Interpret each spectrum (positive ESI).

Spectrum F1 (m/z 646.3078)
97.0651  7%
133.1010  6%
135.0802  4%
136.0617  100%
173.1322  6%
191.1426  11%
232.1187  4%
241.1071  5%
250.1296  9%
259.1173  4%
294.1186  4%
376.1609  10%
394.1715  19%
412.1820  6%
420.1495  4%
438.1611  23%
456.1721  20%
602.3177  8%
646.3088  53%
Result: Tentative composition C31H44N5O10+. Estimated probability 0.84. tR 5.2 min.
Peak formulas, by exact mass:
  m/z 646.3088 C31H44N5O10+ (precursor)
  m/z 602.3177 C30H44N5O8+ (loss of CO2)
  m/z 456.1721 C18H26N5O9+
  m/z 438.1611 C18H24N5O8+
  m/z 412.1820 C17H26N5O7+
  m/z 259.1173 C12H19O6+
  m/z 241.1071 C12H17O5+
  m/z 191.1426 C13H19O+
  m/z 173.1322 C13H17+
  m/z 136.0617 C5H6N5+
  m/z 133.1010 C10H13+
  m/z 97.0651 C6H9O+

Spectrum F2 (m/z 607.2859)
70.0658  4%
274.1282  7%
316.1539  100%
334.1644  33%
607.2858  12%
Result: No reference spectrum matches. Formula candidates: C30H43N2O11+, score 0.20. tR 5.2 min.

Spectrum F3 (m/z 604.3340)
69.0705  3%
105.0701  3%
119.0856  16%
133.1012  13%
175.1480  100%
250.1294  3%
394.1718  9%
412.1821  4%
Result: Tentative composition C30H46N5O8+. Estimated probability 0.56. tR 5.1 min.
Peak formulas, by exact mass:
  m/z 394.1718 C17H24N5O6+
  m/z 175.1480 C13H19+
  m/z 133.1012 C10H13+
  m/z 119.0856 C9H11+

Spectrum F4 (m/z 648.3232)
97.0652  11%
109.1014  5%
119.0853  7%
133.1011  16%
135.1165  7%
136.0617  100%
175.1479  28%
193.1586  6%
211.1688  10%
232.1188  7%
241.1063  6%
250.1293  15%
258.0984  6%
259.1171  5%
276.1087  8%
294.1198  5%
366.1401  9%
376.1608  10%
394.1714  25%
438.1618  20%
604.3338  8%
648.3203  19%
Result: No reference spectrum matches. No confident formula. Small ions: 135.1165 C10H15+, 133.1011 C10H13+, 119.0853 C9H11+, 97.0652 C6H9O+. tR 5.1 min.

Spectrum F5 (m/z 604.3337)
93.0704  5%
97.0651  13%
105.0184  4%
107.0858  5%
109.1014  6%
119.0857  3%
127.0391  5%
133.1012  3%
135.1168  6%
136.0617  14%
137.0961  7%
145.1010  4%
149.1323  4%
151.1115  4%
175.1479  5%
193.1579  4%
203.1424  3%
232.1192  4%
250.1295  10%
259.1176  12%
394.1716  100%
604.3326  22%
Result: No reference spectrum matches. Formula candidates: C29H50NO12+, score 0.69. Assuming C29H50NO12+: fragments: 394.1716 C16H28NO10+, 259.1176 C12H19O6+, 250.1295 C10H20NO6+, 175.1479 C13H19+, 151.1115 C10H15O+, 149.1323 C11H17+, 145.1010 C11H13+, 137.0961 C9H13O+, 135.1168 C10H15+, 127.0391 C6H7O3+, 109.1014 C8H13+, 107.0858 C8H11+, 97.0651 C6H9O+, 93.0704 C7H9+. tR 5.2 min.

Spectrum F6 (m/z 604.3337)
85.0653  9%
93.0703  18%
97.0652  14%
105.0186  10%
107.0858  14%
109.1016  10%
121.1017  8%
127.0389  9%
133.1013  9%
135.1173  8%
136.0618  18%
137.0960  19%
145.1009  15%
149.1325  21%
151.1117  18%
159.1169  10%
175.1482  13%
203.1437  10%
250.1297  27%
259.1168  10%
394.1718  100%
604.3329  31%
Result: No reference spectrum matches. Formula candidates: C29H50NO12+, score 0.64. Assuming C29H50NO12+: fragments: 394.1718 C16H28NO10+, 259.1168 C12H19O6+, 250.1297 C10H20NO6+, 203.1437 C14H19O+, 175.1482 C13H19+, 159.1169 C12H15+, 151.1117 C10H15O+, 149.1325 C11H17+, 145.1009 C11H13+, 137.0960 C9H13O+, 135.1173 C10H15+, 133.1013 C10H13+, 127.0389 C6H7O3+, 121.1017 C9H13+, 109.1016 C8H13+, 107.0858 C8H11+, 105.0186 C3H5O4+, 97.0652 C6H9O+, 93.0703 C7H9+, 85.0653 C5H9O+. tR 5.2 min.

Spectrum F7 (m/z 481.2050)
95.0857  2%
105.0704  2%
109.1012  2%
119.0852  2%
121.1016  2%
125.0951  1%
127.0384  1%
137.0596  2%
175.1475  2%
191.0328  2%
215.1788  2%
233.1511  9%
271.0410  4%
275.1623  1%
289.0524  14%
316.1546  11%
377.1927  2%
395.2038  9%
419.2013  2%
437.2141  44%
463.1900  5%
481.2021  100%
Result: Ion C22H34NaO10+, likely [M+Na]+ of C22H34O10; structure open. Estimated probability 0.90. tR 5.2 min.
Peak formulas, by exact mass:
  m/z 481.2021 C22H34NaO10+ (precursor)
  m/z 437.2141 C21H34NaO8+ (loss of CO2)
  m/z 395.2038 C19H32NaO7+ (loss of C3H2O3)
  m/z 377.1927 C19H30NaO6+
  m/z 289.0524 C9H14NaO9+
  m/z 233.1511 C13H22NaO2+
  m/z 215.1788 C16H23+
  m/z 137.0596 C8H9O2+
  m/z 121.1016 C9H13+
  m/z 119.0852 C9H11+
  m/z 109.1012 C8H13+
Structure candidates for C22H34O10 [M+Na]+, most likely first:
  CC1=CC(O)CC(C)(C)C1C=CC(C)OC1OC(COC(=O)CC(=O)O)C(O)C(O)C1O (in silico) 0.10
  CC1=C(C=CC(C)O)C(C)(C)CC(OC2OC(COC(=O)CC(=O)O)C(O)C(O)C2O)C1 (in silico) 0.04
  other 0.86

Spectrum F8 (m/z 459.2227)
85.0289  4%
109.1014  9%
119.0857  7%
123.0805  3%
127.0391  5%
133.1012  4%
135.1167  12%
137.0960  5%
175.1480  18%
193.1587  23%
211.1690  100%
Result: Tentatively CC1=CC(=O)CC(C)(C)C1CCC(C)OC1OC(COC(=O)CC(=O)O)C(O)C(O)C1O or a related isomer (C22H34O10, [M+H]+). Class: Fatty Acyls. Estimated probability 0.69. tR 5.2 min.
Peak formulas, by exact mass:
  m/z 211.1690 C13H23O2+
  m/z 193.1587 C13H21O+
  m/z 175.1480 C13H19+
  m/z 137.0960 C9H13O+
  m/z 135.1167 C10H15+
  m/z 127.0391 C6H7O3+
  m/z 119.0857 C9H11+
  m/z 109.1014 C8H13+
  m/z 85.0289 C4H5O2+
Structure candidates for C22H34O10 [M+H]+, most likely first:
  CC1=CC(=O)CC(C)(C)C1CCC(C)OC1OC(COC(=O)CC(=O)O)C(O)C(O)C1O 0.69
  other 0.31

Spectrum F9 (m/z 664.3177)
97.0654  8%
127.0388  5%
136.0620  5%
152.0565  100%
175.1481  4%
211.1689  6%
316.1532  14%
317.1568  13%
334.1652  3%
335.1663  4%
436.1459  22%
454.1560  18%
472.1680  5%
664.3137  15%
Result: Tentative composition C30H50NO15+. A better scan would help confirm this. tR 5.2 min.

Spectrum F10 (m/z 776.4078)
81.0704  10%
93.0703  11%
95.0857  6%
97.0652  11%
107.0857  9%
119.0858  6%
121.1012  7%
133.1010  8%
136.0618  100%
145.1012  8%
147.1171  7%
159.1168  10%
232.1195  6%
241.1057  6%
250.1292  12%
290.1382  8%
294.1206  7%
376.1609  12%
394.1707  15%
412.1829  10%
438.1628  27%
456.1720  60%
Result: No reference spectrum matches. No confident formula. Small ions: 159.1168 C12H15+, 147.1171 C11H15+, 145.1012 C11H13+, 133.1010 C10H13+, 121.1012 C9H13+, 119.0858 C9H11+, 107.0857 C8H11+, 97.0652 C6H9O+, 95.0857 C7H11+, 93.0703 C7H9+, 81.0704 C6H9+. tR 5.2 min.

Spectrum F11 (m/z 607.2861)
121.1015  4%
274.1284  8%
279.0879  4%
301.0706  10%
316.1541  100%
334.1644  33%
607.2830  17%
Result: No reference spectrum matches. Formula candidates: C30H43N2O11+, score 0.16. tR 5.2 min.

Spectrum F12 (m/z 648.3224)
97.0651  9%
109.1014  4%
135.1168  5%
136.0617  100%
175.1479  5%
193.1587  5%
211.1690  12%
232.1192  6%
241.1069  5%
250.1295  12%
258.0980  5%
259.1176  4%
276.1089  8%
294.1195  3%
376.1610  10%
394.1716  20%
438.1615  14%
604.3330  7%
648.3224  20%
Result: Tentative composition C30H50NO14+. A better scan would help confirm this. tR 5.1 min.

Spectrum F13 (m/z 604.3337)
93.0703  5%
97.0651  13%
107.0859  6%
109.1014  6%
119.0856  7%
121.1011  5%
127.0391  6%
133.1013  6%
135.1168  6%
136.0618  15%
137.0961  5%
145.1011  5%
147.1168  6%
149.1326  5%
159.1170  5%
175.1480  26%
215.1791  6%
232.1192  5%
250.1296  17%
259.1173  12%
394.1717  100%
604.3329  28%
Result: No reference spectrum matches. Formula candidates: C29H50NO12+, score 0.66. Assuming C29H50NO12+: main product ions: 394.1717 C16H28NO10+, 259.1173 C12H19O6+, 250.1296 C10H20NO6+, 232.1192 C10H18NO5+, 215.1791 C16H23+, 175.1480 C13H19+, 159.1170 C12H15+, 149.1326 C11H17+, 147.1168 C11H15+, 145.1011 C11H13+, 137.0961 C9H13O+, 135.1168 C10H15+, 133.1013 C10H13+, 127.0391 C6H7O3+, 121.1011 C9H13+, 119.0856 C9H11+, 109.1014 C8H13+, 107.0859 C8H11+, 97.0651 C6H9O+, 93.0703 C7H9+. tR 5.1 min.

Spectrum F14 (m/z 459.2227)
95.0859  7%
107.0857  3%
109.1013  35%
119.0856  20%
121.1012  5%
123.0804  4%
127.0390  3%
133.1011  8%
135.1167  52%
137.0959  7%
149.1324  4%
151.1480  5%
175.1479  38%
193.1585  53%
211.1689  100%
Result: Tentatively CC1=CC(=O)CC(C)(C)C1CCC(C)OC1OC(COC(=O)CC(=O)O)C(O)C(O)C1O or a related isomer (C22H34O10, [M+H]+). Class: Fatty Acyls. Estimated probability 0.70. tR 5.2 min.
Peak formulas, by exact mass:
  m/z 211.1689 C13H23O2+
  m/z 193.1585 C13H21O+
  m/z 175.1479 C13H19+
  m/z 151.1480 C11H19+
  m/z 137.0959 C9H13O+
  m/z 135.1167 C10H15+
  m/z 133.1011 C10H13+
  m/z 121.1012 C9H13+
  m/z 119.0856 C9H11+
  m/z 109.1013 C8H13+
  m/z 95.0859 C7H11+
Structure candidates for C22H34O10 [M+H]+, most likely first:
  CC1=CC(=O)CC(C)(C)C1CCC(C)OC1OC(COC(=O)CC(=O)O)C(O)C(O)C1O 0.70
  other 0.30

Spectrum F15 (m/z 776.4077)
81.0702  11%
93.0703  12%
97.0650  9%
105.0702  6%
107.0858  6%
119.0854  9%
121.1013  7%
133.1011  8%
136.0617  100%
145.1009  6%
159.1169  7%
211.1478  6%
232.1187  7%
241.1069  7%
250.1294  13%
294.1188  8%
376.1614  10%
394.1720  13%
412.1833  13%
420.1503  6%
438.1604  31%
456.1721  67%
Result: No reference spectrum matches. No confident formula. Small ions: 159.1169 C12H15+, 145.1009 C11H13+, 133.1011 C10H13+, 121.1013 C9H13+, 119.0854 C9H11+, 107.0858 C8H11+, 105.0702 C8H9+, 97.0650 C6H9O+, 93.0703 C7H9+, 81.0702 C6H9+. tR 5.1 min.

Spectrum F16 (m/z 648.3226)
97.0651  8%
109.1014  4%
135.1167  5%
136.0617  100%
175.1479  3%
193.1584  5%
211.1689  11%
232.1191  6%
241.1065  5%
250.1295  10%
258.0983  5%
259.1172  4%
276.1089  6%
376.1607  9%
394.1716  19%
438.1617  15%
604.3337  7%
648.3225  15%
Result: Tentative composition C30H50NO14+. A better scan would help confirm this. tR 5.2 min.

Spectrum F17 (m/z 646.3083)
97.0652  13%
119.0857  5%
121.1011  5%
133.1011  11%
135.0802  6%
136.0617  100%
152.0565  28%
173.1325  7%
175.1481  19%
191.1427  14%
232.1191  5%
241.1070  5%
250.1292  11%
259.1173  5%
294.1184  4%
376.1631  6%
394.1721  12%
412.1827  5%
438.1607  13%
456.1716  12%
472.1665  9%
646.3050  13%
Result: Tentative composition C31H44N5O10+. Estimated probability 0.84. tR 5.1 min.
Peak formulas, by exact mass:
  m/z 646.3050 C31H44N5O10+ (precursor)
  m/z 472.1665 C18H26N5O10+
  m/z 456.1716 C18H26N5O9+
  m/z 438.1607 C18H24N5O8+
  m/z 412.1827 C17H26N5O7+
  m/z 376.1631 C17H22N5O5+
  m/z 259.1173 C12H19O6+
  m/z 241.1070 C12H17O5+
  m/z 191.1427 C13H19O+
  m/z 175.1481 C13H19+
  m/z 173.1325 C13H17+
  m/z 152.0565 C5H6N5O+
  m/z 136.0617 C5H6N5+
  m/z 135.0802 C9H11O+
  m/z 133.1011 C10H13+
  m/z 121.1011 C9H13+
  m/z 119.0857 C9H11+
  m/z 97.0652 C6H9O+

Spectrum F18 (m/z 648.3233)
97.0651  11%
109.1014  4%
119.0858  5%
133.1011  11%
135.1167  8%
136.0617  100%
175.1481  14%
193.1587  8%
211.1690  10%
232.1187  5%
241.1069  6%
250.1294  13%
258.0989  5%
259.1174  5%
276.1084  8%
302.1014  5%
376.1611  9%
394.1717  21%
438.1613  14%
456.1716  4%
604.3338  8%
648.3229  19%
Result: Tentative composition C30H50NO14+. A better scan would help confirm this. tR 5.2 min.

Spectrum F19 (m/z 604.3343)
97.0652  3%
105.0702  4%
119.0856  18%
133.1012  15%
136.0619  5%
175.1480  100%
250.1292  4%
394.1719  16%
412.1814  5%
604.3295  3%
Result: Tentative composition C30H46N5O8+. Estimated probability 0.56. tR 5.1 min.
Peak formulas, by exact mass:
  m/z 604.3295 C30H46N5O8+ (precursor)
  m/z 412.1814 C17H26N5O7+
  m/z 394.1719 C17H24N5O6+
  m/z 175.1480 C13H19+
  m/z 136.0619 C5H6N5+
  m/z 133.1012 C10H13+
  m/z 119.0856 C9H11+

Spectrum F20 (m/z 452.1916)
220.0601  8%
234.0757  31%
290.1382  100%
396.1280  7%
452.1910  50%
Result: Ion C22H30NO9+, likely [M+H]+ of C22H29NO9; structure open. Estimated probability 0.73. tR 5.1 min.
Peak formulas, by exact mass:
  m/z 452.1910 C22H30NO9+ (precursor)
  m/z 396.1280 C18H22NO9+ (loss of C4H8)
  m/z 290.1382 C16H20NO4+
  m/z 234.0757 C12H12NO4+
  m/z 220.0601 C11H10NO4+

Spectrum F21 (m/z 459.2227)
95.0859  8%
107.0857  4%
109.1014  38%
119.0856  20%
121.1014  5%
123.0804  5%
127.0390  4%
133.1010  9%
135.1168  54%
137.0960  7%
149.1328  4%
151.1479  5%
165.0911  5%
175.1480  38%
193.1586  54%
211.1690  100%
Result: Tentatively CC1=CC(=O)CC(C)(C)C1CCC(C)OC1OC(COC(=O)CC(=O)O)C(O)C(O)C1O or a related isomer (C22H34O10, [M+H]+). Estimated probability 0.70. tR 5.2 min.
Peak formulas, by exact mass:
  m/z 211.1690 C13H23O2+
  m/z 193.1586 C13H21O+
  m/z 175.1480 C13H19+
  m/z 165.0911 C10H13O2+
  m/z 151.1479 C11H19+
  m/z 137.0960 C9H13O+
  m/z 135.1168 C10H15+
  m/z 133.1010 C10H13+
  m/z 127.0390 C6H7O3+
  m/z 123.0804 C8H11O+
  m/z 121.1014 C9H13+
  m/z 119.0856 C9H11+
  m/z 109.1014 C8H13+
  m/z 107.0857 C8H11+
  m/z 95.0859 C7H11+
Structure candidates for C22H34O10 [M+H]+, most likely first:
  CC1=CC(=O)CC(C)(C)C1CCC(C)OC1OC(COC(=O)CC(=O)O)C(O)C(O)C1O 0.70
  other 0.30

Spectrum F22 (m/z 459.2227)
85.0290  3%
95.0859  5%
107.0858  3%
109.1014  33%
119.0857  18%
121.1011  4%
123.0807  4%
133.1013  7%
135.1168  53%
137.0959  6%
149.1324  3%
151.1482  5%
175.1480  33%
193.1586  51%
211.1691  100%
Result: Tentatively CC1=CC(=O)CC(C)(C)C1CCC(C)OC1OC(COC(=O)CC(=O)O)C(O)C(O)C1O or a related isomer (C22H34O10, [M+H]+). Estimated probability 0.70. tR 5.2 min.
Peak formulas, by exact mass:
  m/z 211.1691 C13H23O2+
  m/z 193.1586 C13H21O+
  m/z 175.1480 C13H19+
  m/z 151.1482 C11H19+
  m/z 137.0959 C9H13O+
  m/z 135.1168 C10H15+
  m/z 133.1013 C10H13+
  m/z 123.0807 C8H11O+
  m/z 121.1011 C9H13+
  m/z 119.0857 C9H11+
  m/z 109.1014 C8H13+
  m/z 95.0859 C7H11+
Structure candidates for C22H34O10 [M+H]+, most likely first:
  CC1=CC(=O)CC(C)(C)C1CCC(C)OC1OC(COC(=O)CC(=O)O)C(O)C(O)C1O 0.70
  other 0.30

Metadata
Sample origin: Ptelea trifoliata
MS platform: Orbitrap Fusion
Setting: botanical garden, adult live plants
Material: leaf
Dataset: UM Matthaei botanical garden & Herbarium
